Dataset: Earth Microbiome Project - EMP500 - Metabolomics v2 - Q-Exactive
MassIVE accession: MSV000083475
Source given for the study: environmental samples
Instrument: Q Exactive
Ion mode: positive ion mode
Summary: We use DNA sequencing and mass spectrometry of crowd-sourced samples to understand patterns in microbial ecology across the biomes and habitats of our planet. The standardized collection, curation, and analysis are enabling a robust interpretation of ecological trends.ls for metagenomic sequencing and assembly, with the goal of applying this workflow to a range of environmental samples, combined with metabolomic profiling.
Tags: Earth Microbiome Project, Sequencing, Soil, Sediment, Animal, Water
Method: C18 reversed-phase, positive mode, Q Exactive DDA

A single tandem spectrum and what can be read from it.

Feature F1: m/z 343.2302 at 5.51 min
{{55.055, 10.6} [C4H7+] {62.990, 12.3} [CH3OS+] {67.055, 12.2} [C5H7+] {69.070, 12.2} [C5H9+] {79.054, 10.2} [C6H7+] {81.070, 31.2} [C6H9+] {83.086, 14.0} [C6H11+] {93.070, 18.8} [C7H9+] {95.086, 30.3} [C7H11+] {105.070, 10.8} [C8H9+] {107.086, 12.4} [C8H11+] {109.101, 14.8} [C8H13+] {111.026, 11.8} [C6H7S+] {119.086, 8.2} [C9H11+] {121.101, 9.8} {133.068, 30.6} [C6H13OS+] {325.220, 100.0} [C19H33O2S+] {343.230, 32.2} [C19H35O3S+ precursor]}
Which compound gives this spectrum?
Ion formula probably C19H35O3S+. (p = 0.78)
